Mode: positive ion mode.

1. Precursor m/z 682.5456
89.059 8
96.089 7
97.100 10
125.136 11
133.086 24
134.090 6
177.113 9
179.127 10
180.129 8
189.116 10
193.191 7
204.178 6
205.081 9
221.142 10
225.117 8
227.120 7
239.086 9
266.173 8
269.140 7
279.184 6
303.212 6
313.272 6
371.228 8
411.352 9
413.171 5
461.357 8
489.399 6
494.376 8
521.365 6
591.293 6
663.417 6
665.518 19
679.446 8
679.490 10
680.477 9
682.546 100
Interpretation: Tentative composition C36H76NO10+. This ion alone may not settle the call. Retention 7.8 min.

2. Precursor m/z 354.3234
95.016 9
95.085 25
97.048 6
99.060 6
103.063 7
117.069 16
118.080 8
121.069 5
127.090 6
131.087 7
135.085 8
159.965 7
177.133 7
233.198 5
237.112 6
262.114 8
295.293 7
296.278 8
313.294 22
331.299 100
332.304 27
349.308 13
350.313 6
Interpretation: Low-mass fragments fit 131.087 C10H11+, 95.085 C7H11+. Formula: undetermined. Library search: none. Retention 7.9 min.

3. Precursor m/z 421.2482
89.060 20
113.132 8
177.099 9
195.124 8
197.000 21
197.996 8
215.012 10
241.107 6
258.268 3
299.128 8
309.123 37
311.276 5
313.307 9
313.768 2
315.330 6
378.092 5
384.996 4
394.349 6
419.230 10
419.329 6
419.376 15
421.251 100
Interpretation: Low-mass fragments fit 113.132 C8H17+, 89.060 C4H9O2+. Formula: undetermined. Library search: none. Retention 7.9 min.

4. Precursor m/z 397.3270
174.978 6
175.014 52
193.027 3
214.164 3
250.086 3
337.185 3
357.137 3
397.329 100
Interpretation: Tentative composition C22H46NaO4+. This ion alone may not settle the call. Retention 7.9 min.

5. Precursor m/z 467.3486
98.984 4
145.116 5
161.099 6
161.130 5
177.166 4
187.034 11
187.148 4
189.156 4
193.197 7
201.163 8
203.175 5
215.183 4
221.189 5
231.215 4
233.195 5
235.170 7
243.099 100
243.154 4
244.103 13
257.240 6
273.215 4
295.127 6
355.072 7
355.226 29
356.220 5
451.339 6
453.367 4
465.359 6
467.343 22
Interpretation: Tentative composition C31H47O3+. This scan alone may not settle the call. Some main peaks are unassigned, so the spectrum may be mixed. Retention 7.9 min.

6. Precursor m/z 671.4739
126.067 4
171.101 24 C9H15O3+
189.110 23 C9H17O4+
221.156 4
227.127 100 C12H19O4+
228.135 12
325.164 5 C17H25O6+
397.223 80 C21H33O7+
398.227 27
413.214 5 C21H33O8+
415.232 48 C21H35O8+
416.238 23
417.237 5
444.265 4
483.365 51 C28H51O6+
484.368 25
485.382 5 C28H53O6+
653.461 44 C37H65O9+ (H2O lost)
654.467 14
655.463 5
669.469 5
Interpretation: Tentative composition C37H67O10+. Retention 8.1 min.

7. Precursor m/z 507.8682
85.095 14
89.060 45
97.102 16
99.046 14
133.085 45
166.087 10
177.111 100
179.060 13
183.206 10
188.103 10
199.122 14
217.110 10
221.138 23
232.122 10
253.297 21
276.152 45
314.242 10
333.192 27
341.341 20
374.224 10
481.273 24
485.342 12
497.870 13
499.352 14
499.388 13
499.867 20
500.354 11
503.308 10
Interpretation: Low-mass fragments fit 97.102 C7H13+, 89.060 C4H9O2+. Formula: undetermined. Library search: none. Retention 8.1 min.

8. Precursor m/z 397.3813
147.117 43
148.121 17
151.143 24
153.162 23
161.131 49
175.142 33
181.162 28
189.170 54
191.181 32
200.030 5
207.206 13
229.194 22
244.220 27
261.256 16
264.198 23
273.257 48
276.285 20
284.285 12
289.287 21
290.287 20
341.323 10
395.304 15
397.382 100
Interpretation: Tentative composition C29H49+. This scan alone may not settle the call. Retention 8.2 min.

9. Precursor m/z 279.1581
149.023 100 C8H5O3+
167.041 21
233.131 5
277.067 10
Interpretation: Likely formula C16H22O4 ([M+H]+, ion C16H23O4+). Class: Benzene and substituted derivatives. Estimated probability 0.84. Retention 8.2 min.
Ranked candidates for C16H22O4 [M+H]+: Diisobutyl phthalate, CC(C)COC(=O)c1ccccc1C(=O)OCC(C)C 0.30; Dibutyl phthalate, CCCCOC(=O)c1ccccc1C(=O)OCCCC 0.05; Octyl hydrogen phthalate, CCCCCCCCOC(=O)c1ccccc1C(=O)O 0.04; none of these 0.61

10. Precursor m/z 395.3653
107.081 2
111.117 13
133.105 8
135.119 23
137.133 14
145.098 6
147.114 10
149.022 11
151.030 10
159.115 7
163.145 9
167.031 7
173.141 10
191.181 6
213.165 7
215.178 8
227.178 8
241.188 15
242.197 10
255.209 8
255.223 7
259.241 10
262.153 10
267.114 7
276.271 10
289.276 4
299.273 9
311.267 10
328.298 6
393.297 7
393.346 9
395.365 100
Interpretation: Tentative composition C29H47+. This scan alone may not settle the call. Retention 8.3 min.

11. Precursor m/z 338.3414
93.070 2 C7H9+
97.106 2
100.074 2
111.078 3
111.118 4
121.100 5 C9H13+
128.103 2
135.115 2
142.121 1
149.130 2
150.140 3
156.137 4 C9H18NO+
167.142 1
191.177 4
194.211 1
195.169 3
197.177 2
198.214 1
199.212 2
205.203 1
219.217 1
220.218 1
224.241 1
226.216 4 C14H28NO+
240.231 5 C15H30NO+ (C7H14 lost)
254.249 3 C16H32NO+ (C6H12 lost)
255.249 1
268.262 1 C17H34NO+ (C5H10 lost)
279.259 1
281.266 1
282.275 2
303.301 5
304.310 2
321.315 16 C22H41O+ (NH3 lost)
322.318 4
338.341 100 C22H44NO+ (precursor)
Interpretation: Probably FA 22:1 amide, C22H43NO, as [M+H]+. Estimated probability 0.89. Retention 8.3 min.

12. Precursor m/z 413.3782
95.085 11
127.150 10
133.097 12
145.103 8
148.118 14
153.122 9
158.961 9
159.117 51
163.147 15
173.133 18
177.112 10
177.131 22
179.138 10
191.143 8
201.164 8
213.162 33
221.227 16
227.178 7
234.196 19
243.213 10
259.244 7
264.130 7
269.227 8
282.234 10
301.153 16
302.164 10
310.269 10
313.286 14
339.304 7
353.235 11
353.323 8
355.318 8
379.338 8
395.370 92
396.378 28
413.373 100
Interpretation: Losses from the precursor: H2O to 395.370. Low-mass fragments fit 173.133 C13H17+, 159.117 C12H15+, 133.097 C5H13N2O2+, 95.085 C7H11+. Formula: undetermined. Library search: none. Retention 8.3 min.

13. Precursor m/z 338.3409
81.073 2
91.057 1
95.086 4 C7H11+
97.066 2
97.102 4 C7H13+
109.102 6 C8H13+
111.081 1 C7H11O+
111.114 1
112.081 1
123.118 3 C9H15+
125.129 1
126.093 1
128.106 2 C7H14NO+
129.111 1
137.132 2 C10H17+
142.124 2
149.131 2
167.144 1 C11H19O+
170.153 2 C10H20NO+
177.162 2
184.169 1 C11H22NO+
191.176 1
209.189 1 C14H25O+
212.201 2 C13H26NO+
219.206 1
240.235 2
255.253 1
256.275 1
267.298 1
282.279 2 C18H36NO+ (C4H8 lost)
303.304 4 C22H39+ (H2O + NH3 lost)
304.319 1
321.316 16 C22H41O+ (NH3 lost)
322.321 3
323.325 2
338.341 100 C22H44NO+ (precursor)
Interpretation: Tentatively the lipid FA 22:1 amide (C22H43NO, [M+H]+). Estimated probability 0.61. Retention 8.3 min.

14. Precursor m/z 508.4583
89.061 13
123.117 12 C9H15+
133.084 8
141.086 10
143.045 11
149.130 5
152.060 10
165.158 7
201.109 7
239.143 9
250.125 6
275.167 6
293.183 8
341.340 7
365.198 10
444.356 8
447.409 14
466.344 6
491.428 100 C28H59O6+ (NH3 lost)
492.434 51
506.328 8
Interpretation: Tentatively 2-[2-[2-[2-(2-octadecoxyethoxy)ethoxy]ethoxy]ethoxy]ethanol, CCCCCCCCCCCCCCCCCCOCCOCCOCCOCCOCCO or a related isomer (C28H58O6, [M+NH4]+). Class: Organooxygen compounds. This scan alone may not settle the call. Estimated probability 0.50. Retention 8.4 min.
Ranked candidates for C28H58O6 [M+NH4]+: 2-[2-[2-[2-(2-octadecoxyethoxy)ethoxy]ethoxy]ethoxy]ethanol, CCCCCCCCCCCCCCCCCCOCCOCCOCCOCCOCCO 0.40; none of these 0.60

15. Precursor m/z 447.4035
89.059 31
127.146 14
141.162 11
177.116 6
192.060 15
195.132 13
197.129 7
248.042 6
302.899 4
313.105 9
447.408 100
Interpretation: Tentative composition C26H55O5+. Retention 8.4 min.

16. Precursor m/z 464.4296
133.086 8
139.078 5
187.055 6
195.124 8
277.140 4
301.073 6
341.343 6
357.076 4
360.287 4
416.343 4
442.665 4
447.284 5
447.402 100 C26H55O5+ (NH3 lost)
448.404 14
449.414 14
453.711 4
Interpretation: Likely formula C26H54O5 ([M+NH4]+, ion C26H58NO5+). This scan alone may not settle the call. Estimated probability 0.71. Retention 8.4 min.
Ranked candidates for C26H54O5 [M+NH4]+: 2-[2-[2-(2-octadecoxyethoxy)ethoxy]ethoxy]ethanol, CCCCCCCCCCCCCCCCCCOCCOCCOCCOCCO 0.31; none of these 0.69

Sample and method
Organism or sample type: Homo sapiens
Mass spectrometer: maXis
Preparation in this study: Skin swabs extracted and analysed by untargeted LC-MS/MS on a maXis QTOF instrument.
Material: skin swab
Clinical group: psoriasis
Study: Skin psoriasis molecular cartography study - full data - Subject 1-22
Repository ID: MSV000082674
